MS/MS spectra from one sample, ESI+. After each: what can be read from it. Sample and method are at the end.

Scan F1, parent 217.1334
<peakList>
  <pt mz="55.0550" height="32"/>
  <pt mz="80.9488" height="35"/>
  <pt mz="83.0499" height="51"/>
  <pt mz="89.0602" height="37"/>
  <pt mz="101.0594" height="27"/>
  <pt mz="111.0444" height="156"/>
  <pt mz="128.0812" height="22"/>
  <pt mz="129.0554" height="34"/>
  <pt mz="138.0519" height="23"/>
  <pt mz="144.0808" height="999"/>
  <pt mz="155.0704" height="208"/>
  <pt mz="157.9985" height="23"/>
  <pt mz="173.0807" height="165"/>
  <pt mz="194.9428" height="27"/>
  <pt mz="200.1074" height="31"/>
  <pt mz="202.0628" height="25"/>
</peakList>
Ion formula probably C13H17N2O+. This ion alone may not settle the call. (p = 0.85). Elutes at 206 s.
Peak formulas, by exact mass: m/z 144.0808 C10H10N+ (loss of C3H7NO); m/z 83.0499 C5H7O+ (loss of C8H10N2)

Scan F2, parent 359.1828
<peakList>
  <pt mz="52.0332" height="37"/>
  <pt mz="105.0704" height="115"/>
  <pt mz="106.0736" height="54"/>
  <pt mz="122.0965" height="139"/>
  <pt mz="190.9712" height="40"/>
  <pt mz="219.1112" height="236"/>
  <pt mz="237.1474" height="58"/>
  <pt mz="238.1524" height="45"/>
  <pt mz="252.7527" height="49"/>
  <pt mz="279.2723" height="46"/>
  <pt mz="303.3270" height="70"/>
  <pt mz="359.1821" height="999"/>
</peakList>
Low-mass fragments fit 122.0965 C8H12N+, 105.0704 C8H9+. Elutes at 290 s.

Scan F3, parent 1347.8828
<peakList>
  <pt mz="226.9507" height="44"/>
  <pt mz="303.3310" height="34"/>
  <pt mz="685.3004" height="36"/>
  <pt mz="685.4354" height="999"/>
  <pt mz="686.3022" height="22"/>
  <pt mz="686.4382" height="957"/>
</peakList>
Composition C84H126NaO8P2+; not identified further. This ion alone may not settle the call. Some main peaks are unassigned, so the spectrum may be mixed. Elutes at 463 s.

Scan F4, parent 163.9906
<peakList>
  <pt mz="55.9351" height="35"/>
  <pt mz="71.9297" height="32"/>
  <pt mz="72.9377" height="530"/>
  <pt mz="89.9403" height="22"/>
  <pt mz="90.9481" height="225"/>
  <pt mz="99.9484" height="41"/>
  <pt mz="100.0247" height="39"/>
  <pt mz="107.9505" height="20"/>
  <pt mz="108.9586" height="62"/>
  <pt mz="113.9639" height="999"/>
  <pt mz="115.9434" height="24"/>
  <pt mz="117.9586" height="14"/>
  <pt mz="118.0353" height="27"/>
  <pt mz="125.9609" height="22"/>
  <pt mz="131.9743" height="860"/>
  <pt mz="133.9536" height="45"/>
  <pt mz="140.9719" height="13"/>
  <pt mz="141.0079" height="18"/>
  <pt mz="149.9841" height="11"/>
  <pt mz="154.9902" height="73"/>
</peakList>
Reads as inorganic or metal-containing ion. (p = 0.80). Elutes at 496 s.

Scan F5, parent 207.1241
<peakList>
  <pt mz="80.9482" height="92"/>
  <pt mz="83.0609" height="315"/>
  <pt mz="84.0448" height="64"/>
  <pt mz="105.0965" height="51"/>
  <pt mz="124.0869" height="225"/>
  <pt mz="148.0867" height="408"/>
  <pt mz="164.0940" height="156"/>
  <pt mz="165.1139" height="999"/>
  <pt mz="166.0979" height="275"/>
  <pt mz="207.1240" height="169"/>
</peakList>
C10H15N4O+; most likely C10H14N4O as [M+H]+. No structure assigned. (p = 0.81). Elutes at 185 s.
Peak formulas, by exact mass: m/z 207.1240 C10H15N4O+ (precursor); m/z 166.0979 C8H12N3O+ (loss of C2H3N); m/z 165.1139 C8H13N4+ (loss of C2H2O); m/z 164.0940 C9H12N2O+•; m/z 148.0867 C8H10N3+ (loss of C2H5NO); m/z 124.0869 C6H10N3+ (loss of C4H5NO); m/z 84.0448 C4H6NO+ (loss of C6H9N3); m/z 83.0609 C4H7N2+ (loss of C6H8N2O)

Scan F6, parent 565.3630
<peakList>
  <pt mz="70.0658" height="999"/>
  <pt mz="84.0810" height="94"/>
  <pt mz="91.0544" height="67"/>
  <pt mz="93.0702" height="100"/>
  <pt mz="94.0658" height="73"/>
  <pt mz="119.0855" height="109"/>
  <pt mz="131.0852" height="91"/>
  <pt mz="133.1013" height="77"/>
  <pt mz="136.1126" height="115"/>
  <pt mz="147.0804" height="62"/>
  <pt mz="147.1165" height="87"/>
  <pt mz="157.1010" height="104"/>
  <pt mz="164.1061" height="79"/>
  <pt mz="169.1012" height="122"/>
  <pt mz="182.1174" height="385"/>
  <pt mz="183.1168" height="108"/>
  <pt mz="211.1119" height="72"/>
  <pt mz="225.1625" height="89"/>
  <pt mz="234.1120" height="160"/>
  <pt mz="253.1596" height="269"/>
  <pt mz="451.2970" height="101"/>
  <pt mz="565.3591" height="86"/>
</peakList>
Low-mass fragments fit 169.1012 C13H13+, 157.1010 C12H13+, 147.1165 C11H15+, 136.1126 C9H14N+, 133.1013 C10H13+, 131.0852 C10H11+, 119.0855 C9H11+, 93.0702 C7H9+, 91.0544 C7H7+, 84.0810 C5H10N+, 70.0658 C4H8N+. Commonly read as 70.0658 (proline immonium), though other structures fit. Elutes at 313 s.

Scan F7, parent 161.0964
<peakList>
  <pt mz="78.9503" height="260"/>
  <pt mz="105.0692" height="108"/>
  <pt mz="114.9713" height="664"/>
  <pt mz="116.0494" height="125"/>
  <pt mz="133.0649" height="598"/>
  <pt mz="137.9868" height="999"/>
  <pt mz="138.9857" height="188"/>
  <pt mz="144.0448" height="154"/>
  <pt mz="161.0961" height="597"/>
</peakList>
Ion formula probably C11H13O+. This spectrum alone may not be enough to confirm it. Elutes at 99 s.

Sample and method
Organism: Bacillus subtilis
MS platform: Q Exactive HF
Preparation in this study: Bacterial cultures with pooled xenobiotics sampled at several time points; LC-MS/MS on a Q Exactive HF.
Method: Q Exactive HF
Time: time point 7
Title: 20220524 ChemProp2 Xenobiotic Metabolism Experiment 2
